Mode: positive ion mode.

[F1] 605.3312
{"ms2": {"85.029": [66, "C4H5O2+"], "91.873": 66, "97.065": [65, "C6H9O+"], "130.049": 65, "140.068": 656, "251.180": [398, "C19H23+"], "269.190": [999, "C19H25O+"], "353.249": 87, "405.951": 76, "411.290": [107, "C27H39O3+"], "444.529": 80}}
What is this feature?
Tentative composition C33H49O10+. RT 4.5 min.

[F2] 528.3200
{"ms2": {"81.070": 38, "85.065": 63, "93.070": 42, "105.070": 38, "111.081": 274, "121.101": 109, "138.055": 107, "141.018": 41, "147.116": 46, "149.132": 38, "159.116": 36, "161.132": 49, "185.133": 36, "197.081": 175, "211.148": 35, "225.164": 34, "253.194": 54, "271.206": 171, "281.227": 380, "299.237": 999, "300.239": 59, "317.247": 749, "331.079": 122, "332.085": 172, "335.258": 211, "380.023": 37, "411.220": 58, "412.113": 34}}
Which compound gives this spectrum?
Small ions: 138.055 C7H8NO2+, 121.101 C9H13+, 111.081 C7H11O+, 85.065 C5H9O+. Tentative formulas, best first: C24H50NO9S+ (score 0.10, explains 87%). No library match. RT 4.3 min.

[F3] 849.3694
{"ms2": {"72.081": [115, "C4H10N+"], "89.107": [41, "C4H13N2+"], "115.087": 37, "145.028": [140, "C9H5O2+"], "147.044": [752, "C9H7O2+"], "177.054": [999, "C10H9O3+"], "235.143": [172, "C13H19N2O2+"], "261.122": [135, "C14H17N2O3+"], "265.154": [109, "C14H21N2O3+"], "291.133": [69, "C15H19N2O4+"], "293.080": 56, "307.096": 116, "308.067": [59, "C16H10N3O4+"], "325.107": 277, "351.087": 348, "439.185": [176, "C24H27N2O6+"]}}
What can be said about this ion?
Tentative composition C47H53N4O11+. RT 4.5 min.

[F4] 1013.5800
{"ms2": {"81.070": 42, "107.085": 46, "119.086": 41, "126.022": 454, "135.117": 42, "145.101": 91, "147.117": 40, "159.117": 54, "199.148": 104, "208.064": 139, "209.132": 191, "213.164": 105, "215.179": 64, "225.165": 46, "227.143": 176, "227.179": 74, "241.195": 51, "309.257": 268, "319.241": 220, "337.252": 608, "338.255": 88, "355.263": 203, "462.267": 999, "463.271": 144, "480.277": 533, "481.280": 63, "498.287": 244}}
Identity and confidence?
Small ions: 159.117 C12H15+, 145.101 C11H13+. No formula scored well. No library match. RT 4.3 min.

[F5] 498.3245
{"ms2": {"81.070": [78, "C6H9+"], "98.060": [230, "C5H8NO+"], "107.085": [95, "C8H11+"], "108.048": [999, "C3H10NOS+"], "126.022": [591, "C2H8NO3S+"], "145.101": [172, "C11H13+"], "147.117": [112, "C11H15+"], "149.133": [76, "C11H17+"], "159.117": [140, "C12H15+"], "167.070": [77, "C9H11O3+"], "199.148": [117, "C15H19+"], "208.064": [93, "C7H14NO4S+"], "209.132": [215, "C16H17+"], "211.148": [77, "C16H19+"], "213.164": [178, "C16H21+"], "227.143": [164, "C16H19O+"], "227.179": [111, "C17H23+"], "295.242": 82, "309.257": 290, "319.242": [372, "C24H31+"], "337.252": [751, "C24H33O+"], "338.255": 111, "355.263": [259, "C24H35O2+"], "380.295": [611, "C26H38NO+"], "398.305": [159, "C26H40NO2+"], "444.293": [356, "C27H42NO2S+ (loss of 3 H2O)"], "462.267": 166, "480.273": 202}}
Annotation?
Tentatively CC(CCC(=O)NCCS(C)=O)C1CCC2C3C(O)CC4CC(O)CCC4(C)C3CC(O)C12C (C27H47NO5S, [M+H]+). Class: Steroids and steroid derivatives. RT 4.4 min.
Chance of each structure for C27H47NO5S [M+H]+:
  CC(CCC(=O)NCCS(C)=O)C1CCC2C3C(O)CC4CC(O)CCC4(C)C3CC(O)C12C 56%
  other 44%

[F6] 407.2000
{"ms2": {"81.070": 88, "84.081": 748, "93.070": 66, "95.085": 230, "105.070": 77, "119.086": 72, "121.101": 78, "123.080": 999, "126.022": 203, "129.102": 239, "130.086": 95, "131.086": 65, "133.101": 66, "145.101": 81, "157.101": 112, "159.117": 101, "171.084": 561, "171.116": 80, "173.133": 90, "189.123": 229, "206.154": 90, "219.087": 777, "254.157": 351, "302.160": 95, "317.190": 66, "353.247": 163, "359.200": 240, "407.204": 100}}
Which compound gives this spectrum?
Small ions: 173.133 C13H17+, 159.117 C12H15+, 157.101 C12H13+, 145.101 C11H13+, 133.101 C10H13+, 131.086 C10H11+, 130.086 C6H12NO2+, 129.102 C6H13N2O+, 123.080 C8H11O+, 121.101 C9H13+, 119.086 C9H11+, 105.070 C8H9+, 95.085 C7H11+, 93.070 C7H9+, 84.081 C5H10N+, 81.070 C6H9+. Possible markers: 84.081 (lysine or pipecolate immonium). No formula scored well. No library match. RT 4.2 min.

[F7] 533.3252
{"ms2": {"81.070": [67, "C6H9+"], "93.070": [50, "C7H9+"], "109.101": [55, "C8H13+"], "119.086": [47, "C9H11+"], "123.080": [42, "C8H11O+"], "126.022": [318, "C2H8NO3S+"], "131.086": [55, "C10H11+"], "133.102": [50, "C10H13+"], "142.938": 85, "145.100": 39, "147.117": 40, "148.005": 66, "159.117": [65, "C12H15+"], "185.133": [43, "C14H17+"], "187.149": 39, "199.148": [72, "C15H19+"], "208.064": [70, "C7H14NO4S+"], "209.133": [171, "C16H17+"], "213.164": [66, "C16H21+"], "227.144": [83, "C16H19O+"], "319.242": [174, "C24H31+"], "337.253": 398, "357.240": 999, "358.244": 85, "462.267": [759, "C26H40NO4S+ (loss of H9NO3)"], "463.272": 40, "480.277": [194, "C26H42NO5S+ (loss of 2 H2O + NH3)"], "498.284": 50}}
Identity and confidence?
Composition C26H49N2O7S+; not identified further. Class: Steroids and steroid derivatives. RT 4.3 min.

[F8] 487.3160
{"ms2": {"76.039": [280, "C2H6NO2+"], "107.085": [126, "C8H11+"], "114.055": [357, "C5H8NO2+"], "121.101": [97, "C9H13+"], "133.061": [515, "C4H9N2O3+"], "145.101": [90, "C11H13+"], "157.101": [89, "C12H13+"], "159.117": [122, "C12H15+"], "171.116": [95, "C13H15+"], "185.133": [92, "C14H17+"], "199.148": [145, "C15H19+"], "209.132": [233, "C16H17+"], "211.148": [103, "C16H19+"], "213.163": [163, "C16H21+"], "225.163": [112, "C17H21+"], "227.143": [169, "C16H19O+"], "237.164": [91, "C18H21+"], "293.226": [207, "C22H29+"], "295.206": [91, "C21H27O+"], "295.242": [161, "C22H31+"], "319.242": [635, "C24H31+"], "337.252": [999, "C24H33O+"], "338.255": 119, "366.279": [167, "C25H36NO+"], "394.274": [817, "C26H36NO2+ (loss of C2H7NO3)"], "395.277": 143, "412.285": [338, "C26H38NO3+ (loss of C2H5NO2)"], "469.305": [228, "C28H41N2O4+ (loss of H2O)"]}}
Which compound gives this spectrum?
Likely CC(CCC(=O)NCC(=O)NCC(=O)O)C1CCC2C3C(O)CC4CC(O)CCC4(C)C3CC(O)C12C or a close isomer (C28H46N2O7, [M+H-2H2O]+). Class: Steroids and steroid derivatives. RT 4.4 min.
Chance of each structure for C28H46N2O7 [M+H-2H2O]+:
  CC(CCC(=O)NCC(=O)NCC(=O)O)C1CCC2C3C(O)CC4CC(O)CCC4(C)C3CC(O)C12C 47%
  CC(CCC(=O)NCC(=O)O)C1CCC2C3C(O)CC4CC(O)CCC4(C)C3CC(NCC(=O)O)C12C 10%
  other 43%

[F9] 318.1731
{"ms2": {"55.055": [101, "C4H7+"], "67.055": [206, "C5H7+"], "69.070": [150, "C5H9+"], "81.070": [505, "C6H9+"], "83.086": [110, "C6H11+"], "88.039": [833, "C3H6NO2+"], "93.070": [100, "C7H9+"], "95.086": [999, "C7H11+"], "105.070": [94, "C8H9+"], "107.086": [92, "C8H11+"], "109.101": [235, "C8H13+"], "119.086": [162, "C9H11+"], "121.101": [98, "C9H13+"], "122.027": [140, "C3H8NO2S+"], "133.101": [86, "C10H13+"], "135.117": [138, "C10H15+"], "137.132": [311, "C10H17+"], "151.148": [228, "C11H19+"], "161.132": [339, "C12H17+"], "179.143": [310, "C12H19O+"], "196.170": [325, "C12H22NO+"], "197.154": [535, "C12H21O2+"], "209.133": 183, "254.157": [85, "C14H24NOS+ (loss of CH2O2 + H2O)"], "258.152": [94, "C13H24NO2S+ (loss of C2H4O2)"], "272.170": 78, "300.163": [85, "C15H26NO3S+ (loss of H2O)"], "318.173": [282, "C15H28NO4S+ (precursor)"]}}
What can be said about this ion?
Likely formula C15H27NO4S ([M+H]+, ion C15H28NO4S+). RT 4.4 min.

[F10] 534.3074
{"ms2": {"81.070": [120, "C6H9+"], "93.070": [63, "C7H9+"], "95.086": [111, "C7H11+"], "105.070": [72, "C8H9+"], "107.086": [182, "C8H11+"], "119.086": [72, "C9H11+"], "121.101": [61, "C9H13+"], "126.022": 79, "133.101": [88, "C10H13+"], "136.076": 205, "145.101": [87, "C11H13+"], "147.118": [85, "C11H15+"], "148.004": 212, "159.117": [105, "C12H15+"], "175.113": 49, "199.148": [82, "C15H19+"], "209.134": 100, "213.165": 124, "225.165": 63, "227.146": [74, "C13H23OS+"], "240.260": 66, "252.071": [56, "C8H14NO8+"], "319.243": [123, "C24H31+"], "337.254": 275, "425.916": 58, "462.267": [236, "C26H40NO4S+ (loss of H8O4)"], "463.250": [999, "C26H39O5S+ (loss of H9NO3)"], "481.263": [83, "C26H41O6S+ (loss of 2 H2O + NH3)"]}}
What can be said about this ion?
Tentative composition C26H48NO8S+. Class: Steroids and steroid derivatives. RT 4.5 min.

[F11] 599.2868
{"ms2": {"54.948": 54, "95.085": [60, "C7H11+"], "178.956": 57, "267.113": [114, "C16H15N2O2+"], "296.128": [72, "C18H18NO3+"], "299.138": [999, "C17H19N2O3+"], "313.155": [107, "C18H21N2O3+"], "321.672": 65}}
Best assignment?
Tentative composition C34H39N4O6+. RT 4.5 min.
Chance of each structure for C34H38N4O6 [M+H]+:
  CN1CCC23c4c5ccc(O)c4OC2C(=NN=C2CCC4(O)C6Cc7ccc(O)c8c7C4(CCN6C)C2O8)CCC3(O)C1C5 18%
  other 82%

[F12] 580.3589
{"ms2": {"73.011": 34, "84.045": 39, "87.055": [184, "C3H7N2O+"], "114.056": [52, "C5H8NO2+"], "133.061": [999, "C4H9N2O3+"], "173.056": [65, "C6H9N2O4+"], "190.082": [70, "C6H12N3O4+"], "279.128": 35, "283.241": [44, "C21H31+"], "293.227": [70, "C22H29+"], "295.240": 37, "319.241": 159, "337.253": [246, "C24H33O+"], "366.281": 70, "394.274": 296, "395.278": 49, "412.284": [256, "C26H38NO3+"], "435.773": 38, "520.234": 45, "557.264": 51}}
What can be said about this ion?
Tentative composition C30H50N3O8+. Class: Steroids and steroid derivatives. RT 4.2 min.

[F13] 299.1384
{"ms2": {"67.054": [10, "C5H7+"], "95.085": [35, "C7H11+"], "105.070": [11, "C8H9+"], "107.049": [108, "C7H7O+"], "119.085": [11, "C9H11+"], "120.081": [10, "C8H10N+"], "121.101": [11, "C9H13+"], "133.065": [102, "C9H9O+"], "133.102": [15, "C10H13+"], "147.117": [18, "C11H15+"], "171.117": [12, "C13H15+"], "175.111": [13, "C12H15O+"], "197.134": 13, "197.951": 13, "211.122": [37, "C14H15N2+ (loss of C3H4O3)"], "212.130": [70, "C14H16N2+•"], "225.102": [72, "C14H13N2O+ (loss of C3H6O2)"], "226.109": 14, "239.118": [62, "C15H15N2O+ (loss of C2H4O2)"], "240.126": [56, "C15H16N2O+•"], "254.117": [12, "C16H16NO2+ (loss of CH3NO)"], "257.129": [39, "C15H17N2O2+ (loss of C2H2O)"], "263.106": 10, "271.144": [144, "C16H19N2O2+ (loss of CO)"], "279.109": 54, "281.225": 12, "284.115": [37, "C16H16N2O3+•"], "299.138": [999, "C17H19N2O3+ (precursor)"]}}
What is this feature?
Tentative composition C17H19N2O3+. The call may need more than this one scan. RT 4.2 min.

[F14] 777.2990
{"ms2": {"285.123": [83, "C16H17N2O3+"], "299.138": [999, "C17H19N2O3+"], "300.144": 100, "303.133": [72, "C16H19N2O4+"], "475.171": [103, "C23H27N2O9+"]}}
What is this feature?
Likely formula C39H44N4O13 ([M+H]+, ion C39H45N4O13+). RT 4.4 min.

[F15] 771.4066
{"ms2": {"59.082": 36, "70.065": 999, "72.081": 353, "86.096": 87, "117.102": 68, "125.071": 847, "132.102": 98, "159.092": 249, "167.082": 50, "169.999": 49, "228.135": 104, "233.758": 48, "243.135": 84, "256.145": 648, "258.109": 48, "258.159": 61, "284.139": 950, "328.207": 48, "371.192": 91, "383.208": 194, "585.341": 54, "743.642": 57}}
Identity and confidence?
Small ions: 159.092 C10H11N2+, 132.102 C6H14NO2+, 125.071 C6H9N2O+, 117.102 C5H13N2O+, 86.096 C5H12N+, 72.081 C4H10N+, 70.065 C4H8N+. Possible markers: 159.092 (tryptophan immonium), 70.065 (proline immonium). No formula scored well. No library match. RT 4.2 min.

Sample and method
Sample origin: Mus musculus
Instrument: Q Exactive
Preparation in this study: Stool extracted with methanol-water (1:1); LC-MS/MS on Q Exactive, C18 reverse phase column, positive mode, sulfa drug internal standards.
Strain: C57BL/6N
Sleep: sleep deprivation
Method: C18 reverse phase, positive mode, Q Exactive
Time: necropsy
Treatment: MV
Material: stool
Extract: methanol-water (1:1)
Latitude and longitude as deposited: 42.06 N, 87.67 W
Project: ONR Primary - Stool
Tags: sleep, GNPS, ONR, Stool, Metabolomics
